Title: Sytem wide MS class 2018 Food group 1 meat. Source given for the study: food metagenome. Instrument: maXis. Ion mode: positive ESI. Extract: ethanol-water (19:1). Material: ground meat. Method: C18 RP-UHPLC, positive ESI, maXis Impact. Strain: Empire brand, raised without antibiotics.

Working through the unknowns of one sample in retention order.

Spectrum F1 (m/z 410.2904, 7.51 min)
79.0541 7 C6H7+
81.0688 4 C6H9+
84.0437 32 C4H6NO+
95.0850 21 C7H11+
102.0538 39 C4H8NO2+
107.0848 5 C8H11+
109.1013 9 C8H13+
119.0827 5
123.1134 4
130.0492 100 C5H8NO3+
131.0539 5
133.1012 7 C10H13+
137.1309 5 C10H17+
148.0599 84 C5H10NO4+
149.0628 6
161.1324 9 C12H17+
245.2240 4 C18H29+
263.2338 5 C18H31O+
341.2115 5
Result: C23H40NO5+; most likely C23H39NO5 as [M+H]+. No structure assigned. Class: Carboxylic acids and derivatives. Confidence 0.98.

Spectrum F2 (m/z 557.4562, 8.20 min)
95.0854 23 C7H11+
107.0839 15 C8H11+
109.1006 43 C8H13+
121.0997 20 C9H13+
123.1170 27 C9H15+
133.1011 16 C10H13+
135.1163 15 C10H15+
137.1317 12 C10H17+
147.1150 17 C11H15+
149.1317 21 C11H17+
159.1167 11 C12H15+
161.1311 13 C12H17+
263.2004 19 C17H27O2+
277.2145 21 C18H29O2+
279.2321 48 C18H31O2+
291.2311 22 C19H31O2+
305.2467 15 C20H33O2+
317.2478 14 C21H33O2+
433.3301 14 C27H45O4+
447.3431 21 C28H47O4+
539.4454 20 C36H59O3+ (H2O lost)
557.4564 100 C36H61O4+ precursor
Result: Ion formula probably C36H61O4+. Confidence 0.80.

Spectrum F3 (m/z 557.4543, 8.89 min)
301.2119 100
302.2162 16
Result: Likely siloxane background ion. A better scan would help confirm this. Confidence 0.93.

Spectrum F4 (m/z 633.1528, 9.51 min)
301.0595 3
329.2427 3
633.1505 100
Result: Likely siloxane background ion. A better scan would help confirm this. Confidence 0.93.

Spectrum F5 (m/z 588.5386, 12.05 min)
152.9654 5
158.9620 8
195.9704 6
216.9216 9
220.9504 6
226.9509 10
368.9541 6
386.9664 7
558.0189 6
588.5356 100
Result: Composition C36H71NNaO3+; not identified further. This ion alone may not settle the call.

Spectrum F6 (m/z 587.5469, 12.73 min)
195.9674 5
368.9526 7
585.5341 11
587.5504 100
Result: Likely inorganic or metal-containing ion. A better scan would help confirm this. Confidence 0.78.
